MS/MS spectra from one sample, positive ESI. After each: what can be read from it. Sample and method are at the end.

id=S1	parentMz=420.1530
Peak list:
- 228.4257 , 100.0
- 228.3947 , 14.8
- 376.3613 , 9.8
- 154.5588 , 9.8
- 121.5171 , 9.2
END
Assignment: The ion is C18H27KN3O6+. Another ion of the same compound would help confirm this. Some main peaks are unassigned, so the spectrum may be mixed. Retention time: 449 s. CE 50.

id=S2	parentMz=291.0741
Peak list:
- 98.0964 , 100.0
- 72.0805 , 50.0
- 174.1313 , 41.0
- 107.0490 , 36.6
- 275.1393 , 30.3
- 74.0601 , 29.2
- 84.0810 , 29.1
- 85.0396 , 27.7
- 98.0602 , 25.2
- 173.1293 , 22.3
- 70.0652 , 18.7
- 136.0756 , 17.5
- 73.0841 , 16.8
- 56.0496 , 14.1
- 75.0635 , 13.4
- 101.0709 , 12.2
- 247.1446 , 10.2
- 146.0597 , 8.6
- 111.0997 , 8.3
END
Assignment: [M+K]+ of C12H16N2O4; probably Ser-phe, NC(CO)C(=O)NC(Cc1ccccc1)C(=O)O or a near isomer. Class: Carboxylic acids and derivatives. Another ion of the same compound would help confirm this. The spectrum may be mixed. Retention time: 449 s. CE 50.
Annotated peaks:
56.0496 = C3H6N+
70.0652 = C4H8N+
72.0805 = C4H10N+
74.0601 = C3H8NO+
84.0810 = C5H10N+
85.0396 = C3H5N2O+
98.0602 = C5H8NO+ (loss of C7H8KNO3)
98.0964 = C6H12N+ (loss of C6H4KNO4)
101.0709 = C4H9N2O+ (loss of C8H7KO3)
107.0490 = C7H7O+ (loss of C5H9KN2O3)
136.0756 = C8H10NO+ (loss of C4H6KNO3)
146.0597 = C9H8NO+ (loss of C3H8KNO3)

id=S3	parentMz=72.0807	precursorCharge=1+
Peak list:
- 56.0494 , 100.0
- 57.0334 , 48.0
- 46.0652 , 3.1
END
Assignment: The ion is C4H10N+. May be an in-source fragment. Retention time: 450 s. CE 50.
Annotated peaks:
56.0494 = C3H6N+ (loss of CH4)

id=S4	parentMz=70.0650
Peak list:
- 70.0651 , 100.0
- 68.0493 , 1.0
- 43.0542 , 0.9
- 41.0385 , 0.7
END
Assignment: The ion is C4H8N+. May be an in-source fragment. Retention time: 451 s. CE 50.
Annotated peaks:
41.0385 = C3H5+ (loss of CH3N)
43.0542 = C3H7+ (loss of HCN)
70.0651 = C4H8N+ precursor

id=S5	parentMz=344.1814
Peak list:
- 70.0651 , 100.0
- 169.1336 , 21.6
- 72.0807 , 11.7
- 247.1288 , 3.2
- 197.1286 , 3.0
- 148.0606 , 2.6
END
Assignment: [M+H]+ of C15H25N3O6; probably Pro-Val-Glu, CC(C)C(NC(=O)C1CCCN1)C(=O)NC(CCC(=O)O)C(=O)O or a near isomer. Retention time: 452 s. CE 50.
Ranked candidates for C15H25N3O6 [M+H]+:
Pro-Val-Glu, CC(C)C(NC(=O)C1CCCN1)C(=O)NC(CCC(=O)O)C(=O)O, p=73%
none of these, p=27%
Annotated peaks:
70.0651 = C4H8N+
72.0807 = C4H10N+
169.1336 = C9H17N2O+ (loss of C6H9NO5)

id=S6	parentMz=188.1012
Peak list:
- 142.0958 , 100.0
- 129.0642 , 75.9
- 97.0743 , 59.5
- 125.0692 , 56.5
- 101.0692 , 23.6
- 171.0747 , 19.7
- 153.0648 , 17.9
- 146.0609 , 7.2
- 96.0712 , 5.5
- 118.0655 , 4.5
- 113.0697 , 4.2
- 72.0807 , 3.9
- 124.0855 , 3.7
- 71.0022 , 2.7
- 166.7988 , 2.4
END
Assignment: Precursor loses NH3 to 171.0747, H2O + NH3 to 153.0648, CH2O2 to 142.0958. Retention time: 452 s. CE 50.

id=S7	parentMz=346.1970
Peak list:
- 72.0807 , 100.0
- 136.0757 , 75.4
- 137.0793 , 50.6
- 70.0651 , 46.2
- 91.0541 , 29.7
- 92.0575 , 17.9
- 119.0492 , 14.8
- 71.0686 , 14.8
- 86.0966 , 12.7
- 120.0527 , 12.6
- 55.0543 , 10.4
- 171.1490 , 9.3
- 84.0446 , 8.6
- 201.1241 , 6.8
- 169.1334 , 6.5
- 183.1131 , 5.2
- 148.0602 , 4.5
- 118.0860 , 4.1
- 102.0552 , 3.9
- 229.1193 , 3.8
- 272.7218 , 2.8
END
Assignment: Tentatively Glu-Val-Val, CC(C)C(NC(=O)C(NC(=O)C(N)CCC(=O)O)C(C)C)C(=O)O or a related isomer (C15H27N3O6, [M+H]+). Retention time: 452 s. CE 50.
Ranked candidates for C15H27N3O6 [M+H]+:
Glu-Val-Val, CC(C)C(NC(=O)C(NC(=O)C(N)CCC(=O)O)C(C)C)C(=O)O, p=8%
Val-Glu-Val, CC(C)C(N)C(=O)NC(CCC(=O)O)C(=O)NC(C(=O)O)C(C)C, p=8%
Val-Val-Glu, CC(C)C(N)C(=O)NC(C(=O)NC(CCC(=O)O)C(=O)O)C(C)C, p=4%
none of these, p=80%
Annotated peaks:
55.0543 = C4H7+
70.0651 = C4H8N+
72.0807 = C4H10N+
84.0446 = C4H6NO+
86.0966 = C5H12N+
91.0541 = C7H7+
118.0860 = C5H12NO2+
119.0492 = C8H7O+
136.0757 = C8H10NO+
148.0602 = C5H10NO4+ (loss of C10H18N2O2)
169.1334 = C9H17N2O+ (loss of C6H11NO5)
171.1490 = C9H19N2O+ (loss of C6H9NO5)
183.1131 = C9H15N2O2+ (loss of C6H13NO4)
201.1241 = C9H17N2O3+ (loss of C6H11NO3)

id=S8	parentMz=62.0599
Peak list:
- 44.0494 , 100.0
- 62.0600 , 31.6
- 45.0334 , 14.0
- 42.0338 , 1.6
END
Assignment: Ethanolamine, NCCO; C2H7NO, [M+H]+. No standard was run. Class: Organonitrogen compounds. Retention time: 452 s. CE 50.
Ranked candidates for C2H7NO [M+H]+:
Ethanolamine, NCCO, p=94%
none of these, p=6%
Annotated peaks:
44.0494 = C2H6N+ (loss of H2O)
45.0334 = C2H5O+ (loss of NH3)
62.0600 = C2H8NO+ precursor

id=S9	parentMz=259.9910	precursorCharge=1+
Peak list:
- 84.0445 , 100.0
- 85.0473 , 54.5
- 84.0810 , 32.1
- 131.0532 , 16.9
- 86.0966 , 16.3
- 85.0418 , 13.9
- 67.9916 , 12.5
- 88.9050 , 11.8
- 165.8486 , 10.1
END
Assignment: No confident match or formula. Retention time: 452 s. CE 50.

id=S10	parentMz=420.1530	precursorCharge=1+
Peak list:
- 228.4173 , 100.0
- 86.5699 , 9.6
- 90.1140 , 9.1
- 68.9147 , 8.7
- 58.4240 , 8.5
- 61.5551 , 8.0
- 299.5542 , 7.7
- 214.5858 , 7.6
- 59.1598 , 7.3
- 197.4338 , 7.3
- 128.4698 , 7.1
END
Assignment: The ion is C18H27KN3O6+. Another ion of the same compound would help confirm this. Some main peaks are unassigned, so the spectrum may be mixed. Retention time: 452 s. CE 50.

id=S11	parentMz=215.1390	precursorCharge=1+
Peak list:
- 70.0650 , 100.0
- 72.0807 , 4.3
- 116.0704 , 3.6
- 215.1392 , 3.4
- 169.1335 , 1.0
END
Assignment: [M+H]+ of C10H18N2O3; probably H-Pro-Val-OH, CC(C)C(NC(=O)C1CCCN1)C(=O)O or a near isomer. Class: Carboxylic acids and derivatives. Retention time: 453 s. CE 50.
Ranked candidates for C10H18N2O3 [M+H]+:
H-Pro-Val-OH, CC(C)C(NC(=O)C1CCCN1)C(=O)O, p=78%
none of these, p=22%
Annotated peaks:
70.0650 = C4H8N+ (loss of C6H11NO3)
72.0807 = C4H10N+ (loss of C6H9NO3)
215.1392 = C10H19N2O3+ precursor

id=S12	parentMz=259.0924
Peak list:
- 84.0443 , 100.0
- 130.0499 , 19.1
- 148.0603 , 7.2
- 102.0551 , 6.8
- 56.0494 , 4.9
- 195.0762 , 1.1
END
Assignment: Tentatively Glu-glu, NC(CCC(=O)O)C(=O)NC(CCC(=O)O)C(=O)O or a related isomer (C10H16N2O7, [M+H-H2O]+). Class: Carboxylic acids and derivatives. Retention time: 453 s. CE 50.
Ranked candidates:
Glu-glu, NC(CCC(=O)O)C(=O)NC(CCC(=O)O)C(=O)O as [M+H-H2O]+, p=33%
PyroGlu-Glu, O=C(O)CCC(NC(=O)C1CCC(=O)N1)C(=O)O as [M+H]+, p=17%
.gamma.-Glutamyl-L-glutamic Acid, NC(CCC(=O)NC(CCC(=O)O)C(=O)O)C(=O)O as [M+H-H2O]+, p=8%
none of these, p=42%
Annotated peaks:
56.0494 = C3H6N+
84.0443 = C4H6NO+ (loss of C6H9NO5)
102.0551 = C4H8NO2+ (loss of C6H7NO4)
130.0499 = C5H8NO3+ (loss of C5H7NO3)
148.0603 = C5H10NO4+ (loss of C5H5NO2)

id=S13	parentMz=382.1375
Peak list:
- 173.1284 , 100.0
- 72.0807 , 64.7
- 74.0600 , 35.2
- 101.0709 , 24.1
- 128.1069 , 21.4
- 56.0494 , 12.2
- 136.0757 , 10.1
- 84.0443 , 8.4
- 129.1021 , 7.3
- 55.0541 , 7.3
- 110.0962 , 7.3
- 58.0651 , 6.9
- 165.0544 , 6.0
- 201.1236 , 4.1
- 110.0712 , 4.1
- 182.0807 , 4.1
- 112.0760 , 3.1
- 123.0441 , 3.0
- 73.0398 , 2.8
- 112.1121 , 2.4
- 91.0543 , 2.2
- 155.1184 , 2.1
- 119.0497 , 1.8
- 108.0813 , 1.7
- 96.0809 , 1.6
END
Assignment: Tentatively Pro-Val-Glu, CC(C)C(NC(=O)C1CCCN1)C(=O)NC(CCC(=O)O)C(=O)O or a related isomer (C15H25N3O6, [M+K]+). Another ion of the same compound would help confirm this. The spectrum may be mixed. Retention time: 453 s. CE 50.
Annotated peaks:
55.0541 = C4H7+
56.0494 = C3H6N+
58.0651 = C3H8N+
72.0807 = C4H10N+
74.0600 = C3H8NO+
84.0443 = C4H6NO+
101.0709 = C4H9N2O+
110.0712 = C5H8N3+
110.0962 = C7H12N+
128.1069 = C7H14NO+
129.1021 = C6H13N2O+
136.0757 = C8H10NO+
165.0544 = C9H9O3+
173.1284 = C8H17N2O2+
182.0807 = C9H12NO3+
201.1236 = C9H17N2O3+ (loss of C6H8KNO3)

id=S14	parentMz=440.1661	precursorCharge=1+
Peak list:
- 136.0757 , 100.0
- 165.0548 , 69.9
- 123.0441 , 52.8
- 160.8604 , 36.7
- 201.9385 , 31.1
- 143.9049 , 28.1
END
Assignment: Tentative composition C19H26N3O9+. A better scan would help confirm this. Retention time: 453 s. CE 50.
Annotated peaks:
123.0441 = C7H7O2+
136.0757 = C8H10NO+
165.0548 = C9H9O3+

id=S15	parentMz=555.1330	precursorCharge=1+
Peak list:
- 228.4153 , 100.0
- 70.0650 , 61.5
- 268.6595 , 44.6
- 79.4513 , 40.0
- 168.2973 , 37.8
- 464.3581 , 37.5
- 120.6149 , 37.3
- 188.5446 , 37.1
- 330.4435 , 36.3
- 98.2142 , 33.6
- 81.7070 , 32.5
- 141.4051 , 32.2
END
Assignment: Tentative composition C20H28KN4O12+. Another ion of the same compound would help confirm this. Some main peaks are unassigned, so the spectrum may be mixed. Retention time: 454 s. CE 50.

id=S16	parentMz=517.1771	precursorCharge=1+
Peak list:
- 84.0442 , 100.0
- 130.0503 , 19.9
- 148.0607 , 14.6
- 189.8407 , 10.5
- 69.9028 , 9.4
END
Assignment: Tentative composition C20H29N4O12+. Retention time: 454 s. CE 50.
Ranked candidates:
PyroGlu-Glu, O=C(O)CCC(NC(=O)C1CCC(=O)N1)C(=O)O as [2M+H]+, p=17%
O=C(O)CCC(NC(=O)C(CCC(=O)O)NC(=O)C(CCC(=O)O)NC(=O)C1CCC(=O)N1)C(=O)O as [M+H]+ (in silico), p=10%
none of these, p=73%
Annotated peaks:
84.0442 = C4H6NO+
130.0503 = C5H8NO3+
148.0607 = C5H10NO4+

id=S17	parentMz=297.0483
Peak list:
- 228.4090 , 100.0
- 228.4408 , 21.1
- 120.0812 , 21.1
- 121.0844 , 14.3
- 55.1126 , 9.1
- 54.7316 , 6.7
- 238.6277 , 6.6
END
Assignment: The ion is C10H14KN2O6+. Another ion of the same compound would help confirm this. Some main peaks are unassigned, so the spectrum may be mixed. Retention time: 454 s. CE 50.

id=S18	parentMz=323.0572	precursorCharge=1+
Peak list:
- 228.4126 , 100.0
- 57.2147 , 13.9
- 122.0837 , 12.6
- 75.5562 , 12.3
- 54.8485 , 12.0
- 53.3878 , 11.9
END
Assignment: Tentative composition C11H16KN4O3S+. Another ion of the same compound would help confirm this. Some main peaks are unassigned, so the spectrum may be mixed. Retention time: 454 s. CE 50.

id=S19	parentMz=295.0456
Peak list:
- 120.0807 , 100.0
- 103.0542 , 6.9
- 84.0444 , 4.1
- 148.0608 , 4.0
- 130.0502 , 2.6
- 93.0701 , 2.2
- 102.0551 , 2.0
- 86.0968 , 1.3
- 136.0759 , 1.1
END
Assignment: Fragments with one fitting formula: 103.0542 C8H7+. The spectrum may be mixed. Retention time: 455 s. CE 50.

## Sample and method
Organism: Escherichia coli
MS platform: Thermo Orbitrap Exploris 240
This injection: dose: 4x MIC; strain: clinical isolate; time: 2 h; material: culture supernatant
Dataset: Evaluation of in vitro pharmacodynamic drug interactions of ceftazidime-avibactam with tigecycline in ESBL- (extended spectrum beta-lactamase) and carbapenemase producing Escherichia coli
